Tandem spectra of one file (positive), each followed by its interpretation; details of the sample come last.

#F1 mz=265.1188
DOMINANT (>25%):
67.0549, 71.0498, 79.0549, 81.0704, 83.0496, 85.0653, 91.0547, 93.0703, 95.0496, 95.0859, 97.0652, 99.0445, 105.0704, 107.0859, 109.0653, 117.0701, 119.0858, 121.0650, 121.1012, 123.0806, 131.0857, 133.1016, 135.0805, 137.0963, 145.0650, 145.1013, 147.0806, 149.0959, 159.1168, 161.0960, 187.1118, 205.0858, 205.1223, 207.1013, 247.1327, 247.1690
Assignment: Likely Phenylacetylglutamine, NC(=O)CCC(NC(=O)Cc1ccccc1)C(=O)O (C13H16N2O4, [M+H]+). Likely class: Carboxylic acids and derivatives. A better scan would help confirm this. Elutes at 234 s.
Fragment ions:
207.1013 C12H15O3+
205.0858 C12H13O3+
161.0960 C11H13O+
159.1168 C12H15+
149.0959 C10H13O+
147.0806 C10H11O+
145.1013 C11H13+
145.0650 C10H9O+
137.0963 C9H13O+
133.1016 C10H13+
131.0857 C10H11+
123.0806 C8H11O+
121.1012 C9H13+
121.0650 C8H9O+ from *C(=O)Cc1ccccc1
119.0858 C9H11+
117.0701 C9H9+
109.0653 C7H9O+
107.0859 C8H11+
105.0704 C8H9+
99.0445 C5H7O2+
97.0652 C6H9O+
95.0859 C7H11+
95.0496 C6H7O+
93.0703 C7H9+ from *Cc1ccccc1
91.0547 C7H7+ benzyl/tropylium
85.0653 C5H9O+
83.0496 C5H7O+
81.0704 C6H9+
79.0549 C6H7+ from *c1ccccc1
71.0498 C4H7O+
67.0549 C5H7+
Structure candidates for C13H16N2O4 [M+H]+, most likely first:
Phenylacetylglutamine, NC(=O)CCC(NC(=O)Cc1ccccc1)C(=O)O: 75%
NC(=O)CCC(NC(=O)C=CC1=CC=CC1)C(=O)O (in silico): 3%
none of these: 22%

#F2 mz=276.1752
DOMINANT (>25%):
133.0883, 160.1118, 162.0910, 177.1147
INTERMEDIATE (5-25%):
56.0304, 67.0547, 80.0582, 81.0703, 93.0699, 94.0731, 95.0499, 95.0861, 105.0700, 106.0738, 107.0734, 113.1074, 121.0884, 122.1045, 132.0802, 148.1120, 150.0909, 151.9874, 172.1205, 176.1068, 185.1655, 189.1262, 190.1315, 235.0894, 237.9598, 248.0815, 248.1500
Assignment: Tentative composition C20H22N+. A better scan would help confirm this. Elutes at 234 s.

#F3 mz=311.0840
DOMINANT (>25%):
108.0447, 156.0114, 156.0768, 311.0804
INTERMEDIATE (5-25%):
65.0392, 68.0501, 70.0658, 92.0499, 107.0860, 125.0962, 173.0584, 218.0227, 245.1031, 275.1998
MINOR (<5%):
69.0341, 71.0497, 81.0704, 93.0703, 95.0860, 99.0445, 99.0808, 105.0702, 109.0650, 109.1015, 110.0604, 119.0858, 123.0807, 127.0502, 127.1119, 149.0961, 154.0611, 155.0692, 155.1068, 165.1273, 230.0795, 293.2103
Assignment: [M+H]+ of C12H14N4O4S; probably Sulfadimethoxine, COc1cc(NS(=O)(=O)c2ccc(N)cc2)nc(OC)n1 or a near isomer. Elutes at 234 s.
Fragment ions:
311.0804 precursor
245.1031 C12H13N4O2+
218.0227 C6H8N3O4S+
173.0584 C9H7N3O+•
156.0768 C6H10N3O2+
156.0114 C6H6NO2S+
155.1068 C9H15O2+
154.0611 C6H8N3O2+
149.0961 C10H13O+
127.0502 C5H7N2O2+
125.0962 C8H13O+
123.0807 C8H11O+
119.0858 C9H11+
110.0604 C6H8NO+
109.1015 C8H13+
109.0650 C7H9O+
108.0447 C6H6NO+
107.0860 C8H11+
105.0702 C8H9+
99.0808 C6H11O+
99.0445 C5H7O2+
95.0860 C7H11+
93.0703 C7H9+
92.0499 C6H6N+
81.0704 C6H9+
71.0497 C4H7O+
70.0658 C4H8N+
69.0341 C4H5O+
68.0501 C4H6N+
65.0392 C5H5+
Structure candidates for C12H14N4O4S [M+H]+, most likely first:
Sulfadimethoxine, COc1cc(NS(=O)(=O)c2ccc(N)cc2)nc(OC)n1: 37%
Sulfadoxine, COc1ncnc(NS(=O)(=O)c2ccc(N)cc2)c1OC: 11%
sulphamoprine, COc1cc(OC)nc(NS(=O)(=O)c2ccc(N)cc2)n1: 4%
none of these: 48%

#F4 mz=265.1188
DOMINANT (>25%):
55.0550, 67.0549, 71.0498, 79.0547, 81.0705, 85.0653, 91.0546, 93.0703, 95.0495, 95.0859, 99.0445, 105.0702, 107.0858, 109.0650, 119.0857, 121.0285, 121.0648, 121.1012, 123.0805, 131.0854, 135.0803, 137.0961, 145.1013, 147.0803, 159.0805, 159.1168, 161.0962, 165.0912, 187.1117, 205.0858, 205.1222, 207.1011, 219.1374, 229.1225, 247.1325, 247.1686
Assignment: Likely Phenylacetylglutamine, NC(=O)CCC(NC(=O)Cc1ccccc1)C(=O)O (C13H16N2O4, [M+H]+). Likely class: Carboxylic acids and derivatives. A better scan would help confirm this. Elutes at 234 s.
Fragment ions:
207.1011 C12H15O3+
205.0858 C12H13O3+
165.0912 C10H13O2+
161.0962 C11H13O+
159.1168 C12H15+
159.0805 C11H11O+
147.0803 C10H11O+
145.1013 C11H13+
137.0961 C9H13O+
131.0854 C10H11+
123.0805 C8H11O+
121.1012 C9H13+
121.0648 C8H9O+ from *C(=O)Cc1ccccc1
121.0285 C7H5O2+
119.0857 C9H11+
109.0650 C7H9O+
107.0858 C8H11+
105.0702 C8H9+
99.0445 C5H7O2+
95.0859 C7H11+
95.0495 C6H7O+
93.0703 C7H9+ from *Cc1ccccc1
91.0546 C7H7+ benzyl/tropylium
85.0653 C5H9O+
81.0705 C6H9+
79.0547 C6H7+ from *c1ccccc1
71.0498 C4H7O+
67.0549 C5H7+
55.0550 C4H7+
Structure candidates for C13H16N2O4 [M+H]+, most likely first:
Phenylacetylglutamine, NC(=O)CCC(NC(=O)Cc1ccccc1)C(=O)O: 75%
NC(=O)CCC(NC(=O)C=CC1=CC=CC1)C(=O)O (in silico): 3%
none of these: 22%

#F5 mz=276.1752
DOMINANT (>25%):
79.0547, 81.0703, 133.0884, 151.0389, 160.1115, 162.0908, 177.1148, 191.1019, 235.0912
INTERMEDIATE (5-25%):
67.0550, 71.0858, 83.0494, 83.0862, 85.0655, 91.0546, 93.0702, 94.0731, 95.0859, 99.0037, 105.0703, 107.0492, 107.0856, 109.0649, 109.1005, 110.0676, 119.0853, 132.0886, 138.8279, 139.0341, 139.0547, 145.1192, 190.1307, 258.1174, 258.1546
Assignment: Tentative composition C20H22N+. A better scan would help confirm this. Elutes at 234 s.

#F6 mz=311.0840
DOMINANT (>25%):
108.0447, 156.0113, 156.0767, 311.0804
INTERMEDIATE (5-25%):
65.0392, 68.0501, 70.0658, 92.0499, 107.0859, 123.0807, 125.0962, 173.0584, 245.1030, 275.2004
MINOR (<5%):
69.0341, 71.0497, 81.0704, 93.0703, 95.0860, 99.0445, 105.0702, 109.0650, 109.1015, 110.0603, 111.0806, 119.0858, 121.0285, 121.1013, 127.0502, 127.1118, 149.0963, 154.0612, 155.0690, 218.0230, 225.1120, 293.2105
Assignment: [M+H]+ of C12H14N4O4S; probably Sulfadimethoxine, COc1cc(NS(=O)(=O)c2ccc(N)cc2)nc(OC)n1 or a near isomer. Elutes at 235 s.
Fragment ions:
311.0804 precursor
245.1030 C12H13N4O2+
218.0230 C6H8N3O4S+
173.0584 C9H7N3O+•
156.0767 C6H10N3O2+
156.0113 C6H6NO2S+
154.0612 C6H8N3O2+
149.0963 C10H13O+
127.0502 C5H7N2O2+
125.0962 C8H13O+
123.0807 C8H11O+
121.1013 C9H13+
121.0285 C7H5O2+
119.0858 C9H11+
111.0806 C7H11O+
110.0603 C6H8NO+
109.1015 C8H13+
109.0650 C7H9O+
108.0447 C6H6NO+
107.0859 C8H11+
105.0702 C8H9+
99.0445 C5H7O2+
95.0860 C7H11+
93.0703 C7H9+
92.0499 C6H6N+
81.0704 C6H9+
71.0497 C4H7O+
70.0658 C4H8N+
69.0341 C4H5O+
68.0501 C4H6N+
65.0392 C5H5+
Structure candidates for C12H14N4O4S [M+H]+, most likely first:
Sulfadimethoxine, COc1cc(NS(=O)(=O)c2ccc(N)cc2)nc(OC)n1: 37%
Sulfadoxine, COc1ncnc(NS(=O)(=O)c2ccc(N)cc2)c1OC: 11%
sulphamoprine, COc1cc(OC)nc(NS(=O)(=O)c2ccc(N)cc2)n1: 4%
none of these: 48%

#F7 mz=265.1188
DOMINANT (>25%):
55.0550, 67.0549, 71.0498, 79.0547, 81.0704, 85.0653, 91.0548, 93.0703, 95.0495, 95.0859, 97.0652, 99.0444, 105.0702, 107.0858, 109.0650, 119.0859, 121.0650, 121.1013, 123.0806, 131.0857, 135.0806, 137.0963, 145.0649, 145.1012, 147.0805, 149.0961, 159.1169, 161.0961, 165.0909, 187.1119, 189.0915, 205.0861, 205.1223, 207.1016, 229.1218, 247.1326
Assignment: Likely Phenylacetylglutamine, NC(=O)CCC(NC(=O)Cc1ccccc1)C(=O)O (C13H16N2O4, [M+H]+). Likely class: Carboxylic acids and derivatives. A better scan would help confirm this. Elutes at 235 s.
Fragment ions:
207.1016 C12H15O3+
205.0861 C12H13O3+
189.0915 C12H13O2+
165.0909 C10H13O2+
161.0961 C11H13O+
159.1169 C12H15+
149.0961 C10H13O+
147.0805 C10H11O+
145.1012 C11H13+
145.0649 C10H9O+
137.0963 C9H13O+
131.0857 C10H11+
123.0806 C8H11O+
121.1013 C9H13+
121.0650 C8H9O+ from *C(=O)Cc1ccccc1
119.0859 C9H11+
109.0650 C7H9O+
107.0858 C8H11+
105.0702 C8H9+
99.0444 C5H7O2+
97.0652 C6H9O+
95.0859 C7H11+
95.0495 C6H7O+
93.0703 C7H9+ from *Cc1ccccc1
91.0548 C7H7+ benzyl/tropylium
85.0653 C5H9O+
81.0704 C6H9+
79.0547 C6H7+ from *c1ccccc1
71.0498 C4H7O+
67.0549 C5H7+
55.0550 C4H7+
Structure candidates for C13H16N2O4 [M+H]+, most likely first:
Phenylacetylglutamine, NC(=O)CCC(NC(=O)Cc1ccccc1)C(=O)O: 75%
none of these: 25%

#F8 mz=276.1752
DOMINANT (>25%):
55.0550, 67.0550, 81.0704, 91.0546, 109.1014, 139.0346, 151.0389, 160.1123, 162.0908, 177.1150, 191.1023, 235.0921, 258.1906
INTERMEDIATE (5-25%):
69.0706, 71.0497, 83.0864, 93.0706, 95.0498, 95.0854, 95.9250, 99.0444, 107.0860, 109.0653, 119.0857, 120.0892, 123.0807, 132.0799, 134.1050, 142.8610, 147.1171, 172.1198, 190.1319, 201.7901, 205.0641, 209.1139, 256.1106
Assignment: Tentative composition C20H22N+. A better scan would help confirm this. Elutes at 235 s.

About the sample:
Source given for the study: chemicals
Instrument: Q Exactive Plus
Material: phenylacetyl L-glutamine
Dose: 1 uM
Setting: Floor surface
Time: 10080 min
Project: Swabbing Project Massive Documents data
Keywords: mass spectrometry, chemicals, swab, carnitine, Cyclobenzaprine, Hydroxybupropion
